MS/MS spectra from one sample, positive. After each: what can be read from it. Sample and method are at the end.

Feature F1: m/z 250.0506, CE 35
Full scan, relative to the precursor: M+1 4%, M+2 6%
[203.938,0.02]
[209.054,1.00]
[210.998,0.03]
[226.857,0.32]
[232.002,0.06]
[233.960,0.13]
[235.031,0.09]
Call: Reads as inorganic or metal-containing ion. A better scan would help confirm this. Confidence 0.78. Observed at 4.5 min.

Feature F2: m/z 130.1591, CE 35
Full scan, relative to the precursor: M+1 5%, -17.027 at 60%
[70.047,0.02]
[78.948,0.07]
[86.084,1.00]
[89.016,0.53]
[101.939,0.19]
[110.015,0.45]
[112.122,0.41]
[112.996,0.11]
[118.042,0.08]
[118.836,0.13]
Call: Tentative composition C8H20N+. Much of the strong signal is not assigned to this ion. Observed at 4.0 min.

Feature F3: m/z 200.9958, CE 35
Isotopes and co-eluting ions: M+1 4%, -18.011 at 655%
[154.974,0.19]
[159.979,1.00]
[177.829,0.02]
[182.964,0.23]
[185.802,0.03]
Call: Reads as inorganic or metal-containing ion. Confidence 0.65. Observed at 4.0 min.

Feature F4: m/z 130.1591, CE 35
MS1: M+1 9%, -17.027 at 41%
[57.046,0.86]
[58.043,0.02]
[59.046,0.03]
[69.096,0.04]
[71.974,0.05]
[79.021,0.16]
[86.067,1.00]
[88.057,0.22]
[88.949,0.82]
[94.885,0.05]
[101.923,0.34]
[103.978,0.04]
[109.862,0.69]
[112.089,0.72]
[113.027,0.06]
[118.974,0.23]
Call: Tentative composition C8H20N+. Much of the strong signal is not assigned to this ion. Observed at 3.3 min.

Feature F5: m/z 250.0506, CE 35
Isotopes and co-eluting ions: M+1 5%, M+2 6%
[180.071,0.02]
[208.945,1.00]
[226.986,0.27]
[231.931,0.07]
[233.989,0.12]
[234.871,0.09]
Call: Reads as inorganic or metal-containing ion. Confidence 0.65. Observed at 4.7 min.

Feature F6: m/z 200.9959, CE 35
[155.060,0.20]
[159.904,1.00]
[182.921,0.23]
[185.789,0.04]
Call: Reads as inorganic or metal-containing ion. Confidence 0.65. The spectrum may be mixed. Observed at 3.8 min.

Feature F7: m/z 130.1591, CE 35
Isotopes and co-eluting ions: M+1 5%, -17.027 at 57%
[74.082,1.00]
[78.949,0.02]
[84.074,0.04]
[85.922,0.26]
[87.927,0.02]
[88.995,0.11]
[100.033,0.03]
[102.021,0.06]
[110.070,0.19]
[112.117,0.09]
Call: Tentative composition C8H20N+. Much of the strong signal is not assigned to this ion. Observed at 4.2 min.

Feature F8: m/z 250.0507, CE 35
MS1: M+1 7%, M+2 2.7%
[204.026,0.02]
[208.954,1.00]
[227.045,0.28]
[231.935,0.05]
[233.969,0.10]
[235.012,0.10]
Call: Reads as inorganic or metal-containing ion. A better scan would help confirm this. Confidence 0.78. Observed at 4.6 min.

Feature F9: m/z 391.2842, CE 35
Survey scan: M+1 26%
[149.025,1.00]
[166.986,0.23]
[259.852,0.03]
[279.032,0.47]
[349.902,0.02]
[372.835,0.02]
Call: Tentative composition C24H39O4+. Confidence 0.58. Observed at 3.7 min.
Peaks: 149.025 C8H5O3+

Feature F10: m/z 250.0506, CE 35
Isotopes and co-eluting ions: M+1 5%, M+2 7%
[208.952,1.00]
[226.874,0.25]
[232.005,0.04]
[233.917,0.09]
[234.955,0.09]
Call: Reads as inorganic or metal-containing ion. A better scan would help confirm this. Confidence 0.78. Observed at 4.8 min.

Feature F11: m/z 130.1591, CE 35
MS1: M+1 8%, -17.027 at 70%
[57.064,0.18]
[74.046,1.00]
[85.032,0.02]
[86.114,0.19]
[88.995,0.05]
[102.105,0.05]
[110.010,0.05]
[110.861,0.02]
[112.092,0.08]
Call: Tentative composition C8H20N+. Much of the strong signal is not assigned to this ion. Observed at 4.4 min.

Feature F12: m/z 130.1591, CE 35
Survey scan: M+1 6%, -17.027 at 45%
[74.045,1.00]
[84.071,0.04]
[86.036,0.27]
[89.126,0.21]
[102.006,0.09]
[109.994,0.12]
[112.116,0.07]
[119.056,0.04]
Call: Tentative composition C8H20N+. Much of the strong signal is not assigned to this ion. Observed at 3.4 min.

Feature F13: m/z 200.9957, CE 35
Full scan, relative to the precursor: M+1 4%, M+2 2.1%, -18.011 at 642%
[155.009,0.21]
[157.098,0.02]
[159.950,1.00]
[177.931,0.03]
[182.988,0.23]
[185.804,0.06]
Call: Reads as inorganic or metal-containing ion. Confidence 0.65. Observed at 4.4 min.

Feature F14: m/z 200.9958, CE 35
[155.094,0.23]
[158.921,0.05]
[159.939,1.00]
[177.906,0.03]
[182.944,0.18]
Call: Reads as inorganic or metal-containing ion. Confidence 0.65. The spectrum may be mixed. Observed at 3.2 min.

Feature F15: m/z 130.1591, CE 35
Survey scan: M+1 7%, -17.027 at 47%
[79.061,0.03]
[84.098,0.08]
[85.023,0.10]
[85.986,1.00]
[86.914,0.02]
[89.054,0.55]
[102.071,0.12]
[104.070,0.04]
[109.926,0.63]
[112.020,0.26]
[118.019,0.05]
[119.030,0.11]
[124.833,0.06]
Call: Tentative composition C8H20N+. Much of the strong signal is not assigned to this ion. Observed at 3.1 min.

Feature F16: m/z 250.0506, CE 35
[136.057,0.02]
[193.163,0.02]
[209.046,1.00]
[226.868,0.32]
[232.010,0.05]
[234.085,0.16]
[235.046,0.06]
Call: Reads as inorganic or metal-containing ion. A better scan would help confirm this. Confidence 0.78. Observed at 4.7 min.

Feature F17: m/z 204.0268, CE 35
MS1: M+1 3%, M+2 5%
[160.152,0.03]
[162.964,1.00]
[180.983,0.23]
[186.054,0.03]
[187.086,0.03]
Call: Reads as inorganic or metal-containing ion. Confidence 0.65. Observed at 4.6 min.

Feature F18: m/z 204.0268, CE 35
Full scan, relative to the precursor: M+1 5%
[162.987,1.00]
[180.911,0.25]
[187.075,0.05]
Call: Reads as inorganic or metal-containing ion. Confidence 0.65. Observed at 4.5 min.

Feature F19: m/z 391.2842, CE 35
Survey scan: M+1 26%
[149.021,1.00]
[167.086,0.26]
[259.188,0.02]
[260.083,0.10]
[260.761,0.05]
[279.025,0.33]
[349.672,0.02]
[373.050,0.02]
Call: Tentative composition C24H39O4+. Much of the strong signal is not assigned to this ion. Observed at 3.1 min.

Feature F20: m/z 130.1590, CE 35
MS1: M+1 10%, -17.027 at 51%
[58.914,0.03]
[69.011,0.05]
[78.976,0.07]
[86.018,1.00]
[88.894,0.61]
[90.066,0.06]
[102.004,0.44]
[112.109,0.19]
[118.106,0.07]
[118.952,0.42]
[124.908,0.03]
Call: Tentative composition C8H20N+. Much of the strong signal is not assigned to this ion. Observed at 3.1 min.

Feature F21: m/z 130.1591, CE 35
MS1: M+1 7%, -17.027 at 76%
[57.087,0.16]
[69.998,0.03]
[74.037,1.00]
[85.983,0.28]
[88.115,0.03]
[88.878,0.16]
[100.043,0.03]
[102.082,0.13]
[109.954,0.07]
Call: Tentative composition C8H20N+. Much of the strong signal is not assigned to this ion. Observed at 4.1 min.

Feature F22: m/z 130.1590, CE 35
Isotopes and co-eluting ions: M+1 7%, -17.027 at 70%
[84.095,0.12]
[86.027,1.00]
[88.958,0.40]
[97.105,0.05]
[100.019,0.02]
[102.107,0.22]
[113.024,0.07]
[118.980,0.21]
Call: Tentative composition C8H20N+. Much of the strong signal is not assigned to this ion. Observed at 3.8 min.

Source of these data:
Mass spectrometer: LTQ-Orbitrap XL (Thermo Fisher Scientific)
Run details: blank or medium control
Data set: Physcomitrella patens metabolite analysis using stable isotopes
